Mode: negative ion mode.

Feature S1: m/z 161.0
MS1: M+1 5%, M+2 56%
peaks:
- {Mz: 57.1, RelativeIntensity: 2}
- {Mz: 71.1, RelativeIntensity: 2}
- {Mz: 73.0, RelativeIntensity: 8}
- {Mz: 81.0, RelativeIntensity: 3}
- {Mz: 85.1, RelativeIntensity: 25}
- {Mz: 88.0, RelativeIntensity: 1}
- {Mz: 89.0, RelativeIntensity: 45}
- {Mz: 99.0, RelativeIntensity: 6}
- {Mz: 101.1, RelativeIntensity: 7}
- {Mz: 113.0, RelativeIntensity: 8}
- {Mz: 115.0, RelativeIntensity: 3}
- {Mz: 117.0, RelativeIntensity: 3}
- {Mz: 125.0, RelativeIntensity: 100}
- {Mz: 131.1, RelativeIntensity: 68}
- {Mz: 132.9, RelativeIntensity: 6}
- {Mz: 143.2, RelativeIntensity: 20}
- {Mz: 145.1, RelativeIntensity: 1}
Composition C6H3Cl2O-; not identified further. Possibly formed in the source. Observed at 3.7 min. Energy setting: 35.

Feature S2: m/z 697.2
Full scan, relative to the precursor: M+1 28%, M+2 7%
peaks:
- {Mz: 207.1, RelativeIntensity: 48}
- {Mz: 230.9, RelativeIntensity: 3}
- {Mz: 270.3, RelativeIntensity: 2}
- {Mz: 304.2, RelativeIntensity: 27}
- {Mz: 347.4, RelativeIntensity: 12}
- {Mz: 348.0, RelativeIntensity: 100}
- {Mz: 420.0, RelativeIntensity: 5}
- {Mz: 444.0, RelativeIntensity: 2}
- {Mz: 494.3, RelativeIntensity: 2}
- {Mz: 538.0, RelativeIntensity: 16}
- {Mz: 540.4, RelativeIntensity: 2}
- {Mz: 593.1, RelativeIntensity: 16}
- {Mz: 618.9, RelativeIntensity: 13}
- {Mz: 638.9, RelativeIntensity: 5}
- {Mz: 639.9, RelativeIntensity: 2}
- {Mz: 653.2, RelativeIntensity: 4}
[2M-H]- of C16H19N3O4S; a weak lead is Ampicillin, CC1(C)SC2C(NC(=O)C(N)c3ccccc3)C(=O)N2C1C(=O)O or something close to it. This ion alone may not settle the call. Estimated probability 0.52. Observed at 3.7 min. Energy setting: 35.

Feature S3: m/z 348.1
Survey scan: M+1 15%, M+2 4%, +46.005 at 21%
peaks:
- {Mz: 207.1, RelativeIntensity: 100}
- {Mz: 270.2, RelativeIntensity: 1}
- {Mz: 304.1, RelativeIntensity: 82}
[M-H]- of C16H19N3O4S; a weak lead is Ampicillin, CC1(C)SC2C(NC(=O)C(N)c3ccccc3)C(=O)N2C1C(=O)O or something close to it. This scan alone may not settle the call. Estimated probability 0.56. Observed at 3.7 min. Energy setting: 35.
Possible structures for C16H19N3O4S [M-H]- (probability): Ampicillin, CC1(C)SC2C(NC(=O)C(N)c3ccccc3)C(=O)N2C1C(=O)O (0.56); CC1(C)SC2CN(NC(=O)Cc3ccccc3)C(=O)N2C1C(=O)O (0.06); Penicillin T, CC1(C)SC2C(NC(=O)Cc3ccc(N)cc3)C(=O)N2C1C(=O)O (0.06); cephradine, CC1=C(C(=O)O)N2C(=O)C(NC(=O)C(N)C3=CCC=CC3)C2SC1 (0.04); something else (0.28)

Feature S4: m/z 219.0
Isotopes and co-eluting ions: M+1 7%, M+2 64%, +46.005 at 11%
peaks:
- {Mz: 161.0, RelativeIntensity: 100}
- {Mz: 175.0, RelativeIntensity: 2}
Composition C8H5Cl2O3-; not identified further. Observed at 3.7 min. Energy setting: 35.

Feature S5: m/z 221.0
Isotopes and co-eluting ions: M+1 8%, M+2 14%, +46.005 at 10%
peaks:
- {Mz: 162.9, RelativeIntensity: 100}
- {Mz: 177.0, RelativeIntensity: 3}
Best ion formula, uncertain: C8H5Cl2O3-. What was isolated is the M+2 isotope of that ion. Observed at 3.7 min. Energy setting: 35.

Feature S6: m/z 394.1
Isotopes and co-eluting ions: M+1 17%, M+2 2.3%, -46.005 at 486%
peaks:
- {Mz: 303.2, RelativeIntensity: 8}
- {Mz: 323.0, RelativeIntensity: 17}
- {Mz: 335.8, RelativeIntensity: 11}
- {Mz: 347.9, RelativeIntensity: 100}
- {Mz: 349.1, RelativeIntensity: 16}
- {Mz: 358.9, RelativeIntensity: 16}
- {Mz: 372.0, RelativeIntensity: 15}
Best ion formula, uncertain: C17H20N3O6S-. This ion alone may not settle the call. Observed at 3.7 min. Energy setting: 35.

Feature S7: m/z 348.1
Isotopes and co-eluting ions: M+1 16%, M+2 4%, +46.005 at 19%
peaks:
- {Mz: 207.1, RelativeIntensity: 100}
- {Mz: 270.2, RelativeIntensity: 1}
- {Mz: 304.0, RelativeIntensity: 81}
[M-H]- of C16H19N3O4S; a weak lead is Ampicillin, CC1(C)SC2C(NC(=O)C(N)c3ccccc3)C(=O)N2C1C(=O)O or something close to it. Estimated probability 0.64. Observed at 3.7 min. Energy setting: 35.
Possible structures for C16H19N3O4S [M-H]- (probability): Ampicillin, CC1(C)SC2C(NC(=O)C(N)c3ccccc3)C(=O)N2C1C(=O)O (0.32); Penicillin T, CC1(C)SC2C(NC(=O)Cc3ccc(N)cc3)C(=O)N2C1C(=O)O (0.05); something else (0.63)

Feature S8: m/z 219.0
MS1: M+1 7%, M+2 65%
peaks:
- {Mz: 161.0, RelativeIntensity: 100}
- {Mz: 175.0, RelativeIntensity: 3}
Best ion formula, uncertain: C8H5Cl2O3-. Observed at 3.7 min. Energy setting: 35.

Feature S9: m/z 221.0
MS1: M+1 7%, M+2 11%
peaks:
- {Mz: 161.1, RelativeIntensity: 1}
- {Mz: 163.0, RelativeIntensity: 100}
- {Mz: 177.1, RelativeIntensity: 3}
Best ion formula, uncertain: C8H5Cl2O3-. What was isolated is the M+2 isotope of that ion. Observed at 3.7 min. Energy setting: 35.

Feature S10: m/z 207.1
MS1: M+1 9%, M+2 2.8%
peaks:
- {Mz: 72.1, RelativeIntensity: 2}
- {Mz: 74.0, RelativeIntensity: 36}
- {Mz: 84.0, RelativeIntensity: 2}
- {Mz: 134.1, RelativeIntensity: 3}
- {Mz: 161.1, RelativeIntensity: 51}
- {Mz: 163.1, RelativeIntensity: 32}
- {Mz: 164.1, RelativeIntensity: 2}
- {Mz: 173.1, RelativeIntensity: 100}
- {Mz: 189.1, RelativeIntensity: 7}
Best ion formula, uncertain: C10H11N2OS-. Possibly formed in the source. Observed at 3.7 min. Energy setting: 35.

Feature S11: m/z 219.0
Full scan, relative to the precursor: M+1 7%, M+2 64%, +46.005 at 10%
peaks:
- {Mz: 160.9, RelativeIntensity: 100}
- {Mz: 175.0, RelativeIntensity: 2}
Best ion formula, uncertain: C8H5Cl2O3-. This scan alone may not settle the call. Observed at 3.8 min. Energy setting: 35.

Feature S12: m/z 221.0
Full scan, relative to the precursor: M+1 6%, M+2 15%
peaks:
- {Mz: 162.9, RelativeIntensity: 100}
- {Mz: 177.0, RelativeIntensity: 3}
Best ion formula, uncertain: C8H5Cl2O3-. What was isolated is the M+2 isotope of that ion. Observed at 3.8 min. Energy setting: 35.

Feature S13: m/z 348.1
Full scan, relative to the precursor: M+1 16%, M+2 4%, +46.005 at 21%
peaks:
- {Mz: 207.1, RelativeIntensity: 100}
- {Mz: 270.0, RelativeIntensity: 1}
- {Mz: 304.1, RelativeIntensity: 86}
[M-H]- of C16H19N3O4S; a weak lead is Ampicillin, CC1(C)SC2C(NC(=O)C(N)c3ccccc3)C(=O)N2C1C(=O)O or something close to it. Estimated probability 0.63. Observed at 3.8 min. Energy setting: 35.
Possible structures for C16H19N3O4S [M-H]- (probability): Ampicillin, CC1(C)SC2C(NC(=O)C(N)c3ccccc3)C(=O)N2C1C(=O)O (0.49); Penicillin T, CC1(C)SC2C(NC(=O)Cc3ccc(N)cc3)C(=O)N2C1C(=O)O (0.04); something else (0.47)

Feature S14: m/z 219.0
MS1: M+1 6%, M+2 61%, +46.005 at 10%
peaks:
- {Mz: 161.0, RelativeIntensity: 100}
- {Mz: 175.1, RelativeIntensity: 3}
Best ion formula, uncertain: C8H5Cl2O3-. This scan alone may not settle the call. Observed at 3.8 min. Energy setting: 35.

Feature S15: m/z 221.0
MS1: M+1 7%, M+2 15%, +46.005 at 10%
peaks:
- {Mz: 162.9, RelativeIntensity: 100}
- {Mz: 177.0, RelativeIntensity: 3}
Best ion formula, uncertain: C8H5Cl2O3-. What was isolated is the M+2 isotope of that ion. Observed at 3.8 min. Energy setting: 35.

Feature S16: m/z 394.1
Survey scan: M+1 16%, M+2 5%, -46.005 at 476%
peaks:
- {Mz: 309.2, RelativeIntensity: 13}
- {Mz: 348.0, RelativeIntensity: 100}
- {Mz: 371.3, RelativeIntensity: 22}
Best ion formula, uncertain: C17H20N3O6S-. This ion alone may not settle the call. Observed at 3.8 min. Energy setting: 35.

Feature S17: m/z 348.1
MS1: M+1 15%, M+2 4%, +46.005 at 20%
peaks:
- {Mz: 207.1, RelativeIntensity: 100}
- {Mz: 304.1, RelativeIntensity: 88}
[M-H]- of C16H19N3O4S; a weak lead is Ampicillin, CC1(C)SC2C(NC(=O)C(N)c3ccccc3)C(=O)N2C1C(=O)O or something close to it. This scan alone may not settle the call. Estimated probability 0.56. Observed at 3.8 min. Energy setting: 35.
Possible structures for C16H19N3O4S [M-H]- (probability): Ampicillin, CC1(C)SC2C(NC(=O)C(N)c3ccccc3)C(=O)N2C1C(=O)O (0.56); CC1(C)SC2CN(NC(=O)Cc3ccccc3)C(=O)N2C1C(=O)O (0.06); Penicillin T, CC1(C)SC2C(NC(=O)Cc3ccc(N)cc3)C(=O)N2C1C(=O)O (0.06); cephradine, CC1=C(C(=O)O)N2C(=O)C(NC(=O)C(N)C3=CCC=CC3)C2SC1 (0.04); something else (0.28)

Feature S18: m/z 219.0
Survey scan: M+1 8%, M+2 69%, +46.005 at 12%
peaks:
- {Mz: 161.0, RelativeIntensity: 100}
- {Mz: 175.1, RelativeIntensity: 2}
Best ion formula, uncertain: C8H5Cl2O3-. This scan alone may not settle the call. Observed at 3.8 min. Energy setting: 35.

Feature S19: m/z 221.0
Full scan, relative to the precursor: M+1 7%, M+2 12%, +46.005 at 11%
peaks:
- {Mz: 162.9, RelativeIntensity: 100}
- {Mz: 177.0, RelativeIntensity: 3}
Best ion formula, uncertain: C8H5Cl2O3-. What was isolated is the M+2 isotope of that ion. Observed at 3.8 min. Energy setting: 35.

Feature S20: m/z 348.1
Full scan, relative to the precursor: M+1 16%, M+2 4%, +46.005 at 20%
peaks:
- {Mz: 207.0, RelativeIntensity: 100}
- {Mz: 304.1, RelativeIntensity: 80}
[M-H]- of C16H19N3O4S; a weak lead is Ampicillin, CC1(C)SC2C(NC(=O)C(N)c3ccccc3)C(=O)N2C1C(=O)O or something close to it. This scan alone may not settle the call. Estimated probability 0.56. Observed at 3.8 min. Energy setting: 35.
Possible structures for C16H19N3O4S [M-H]- (probability): Ampicillin, CC1(C)SC2C(NC(=O)C(N)c3ccccc3)C(=O)N2C1C(=O)O (0.56); CC1(C)SC2CN(NC(=O)Cc3ccccc3)C(=O)N2C1C(=O)O (0.06); Penicillin T, CC1(C)SC2C(NC(=O)Cc3ccc(N)cc3)C(=O)N2C1C(=O)O (0.06); cephradine, CC1=C(C(=O)O)N2C(=O)C(NC(=O)C(N)C3=CCC=CC3)C2SC1 (0.04); something else (0.28)

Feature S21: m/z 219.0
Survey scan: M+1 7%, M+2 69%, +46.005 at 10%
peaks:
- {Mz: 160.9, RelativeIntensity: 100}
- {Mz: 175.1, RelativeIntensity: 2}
Best ion formula, uncertain: C8H5Cl2O3-. This scan alone may not settle the call. Observed at 3.9 min. Energy setting: 35.

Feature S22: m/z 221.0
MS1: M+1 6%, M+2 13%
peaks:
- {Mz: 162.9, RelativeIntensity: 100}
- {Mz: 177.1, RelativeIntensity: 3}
Best ion formula, uncertain: C8H5Cl2O3-. What was isolated is the M+2 isotope of that ion. Observed at 3.9 min. Energy setting: 35.

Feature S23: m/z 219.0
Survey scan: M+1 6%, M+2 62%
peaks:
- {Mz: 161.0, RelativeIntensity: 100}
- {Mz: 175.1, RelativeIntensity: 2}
Best ion formula, uncertain: C8H5Cl2O3-. Observed at 3.9 min. Energy setting: 35.

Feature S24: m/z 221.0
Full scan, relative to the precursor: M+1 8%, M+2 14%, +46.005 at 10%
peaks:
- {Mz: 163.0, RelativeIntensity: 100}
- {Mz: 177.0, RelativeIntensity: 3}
Composition C8H5Cl2O3-; not identified further. What was isolated is the M+2 isotope of that ion. Observed at 3.9 min. Energy setting: 35.

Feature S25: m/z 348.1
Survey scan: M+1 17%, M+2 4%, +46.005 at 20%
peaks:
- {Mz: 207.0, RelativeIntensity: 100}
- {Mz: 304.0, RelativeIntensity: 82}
[M-H]- of C16H19N3O4S; a weak lead is Ampicillin, CC1(C)SC2C(NC(=O)C(N)c3ccccc3)C(=O)N2C1C(=O)O or something close to it. This scan alone may not settle the call. Estimated probability 0.56. Observed at 3.9 min. Energy setting: 35.
Possible structures for C16H19N3O4S [M-H]- (probability): Ampicillin, CC1(C)SC2C(NC(=O)C(N)c3ccccc3)C(=O)N2C1C(=O)O (0.56); CC1(C)SC2CN(NC(=O)Cc3ccccc3)C(=O)N2C1C(=O)O (0.06); Penicillin T, CC1(C)SC2C(NC(=O)Cc3ccc(N)cc3)C(=O)N2C1C(=O)O (0.06); cephradine, CC1=C(C(=O)O)N2C(=O)C(NC(=O)C(N)C3=CCC=CC3)C2SC1 (0.04); something else (0.28)

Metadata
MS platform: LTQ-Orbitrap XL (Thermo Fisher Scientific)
Sample metadata: blank or medium control
Title: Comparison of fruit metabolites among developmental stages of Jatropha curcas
